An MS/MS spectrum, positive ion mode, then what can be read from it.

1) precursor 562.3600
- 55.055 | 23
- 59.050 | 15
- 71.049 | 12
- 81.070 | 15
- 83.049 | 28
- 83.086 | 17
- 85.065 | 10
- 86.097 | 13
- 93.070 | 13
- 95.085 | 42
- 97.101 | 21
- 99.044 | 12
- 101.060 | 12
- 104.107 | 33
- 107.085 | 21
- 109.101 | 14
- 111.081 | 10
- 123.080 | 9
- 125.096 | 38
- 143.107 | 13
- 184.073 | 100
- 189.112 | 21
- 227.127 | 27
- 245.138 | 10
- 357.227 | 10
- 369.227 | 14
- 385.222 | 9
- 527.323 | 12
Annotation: Mass differences fit H2O + NH3 to 527.323. Small ions: 143.107 C8H15O2+, 125.096 C8H13O+, 123.080 C8H11O+, 111.081 C7H11O+, 109.101 C8H13+, 107.085 C8H11+, 104.107 C5H14NO+, 101.060 C5H9O2+, 99.044 C5H7O2+, 97.101 C7H13+, 95.085 C7H11+, 93.070 C7H9+, 86.097 C5H12N+, 85.065 C5H9O+, 83.086 C6H11+, 83.049 C5H7O+, 81.070 C6H9+, 71.049 C4H7O+, 59.050 C3H7O+, 55.055 C4H7+. Often a marker: 104.107 (choline); isomers are possible. It comes off at 3.8 min.

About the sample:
Source given for the study: environmental samples
Mass spectrometer: Q Exactive
Study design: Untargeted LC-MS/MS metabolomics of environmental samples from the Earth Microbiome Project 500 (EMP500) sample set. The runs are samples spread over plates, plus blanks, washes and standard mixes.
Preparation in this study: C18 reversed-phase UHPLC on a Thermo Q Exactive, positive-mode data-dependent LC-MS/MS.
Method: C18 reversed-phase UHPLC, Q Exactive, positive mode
Study: EMP 500 Metabolomics
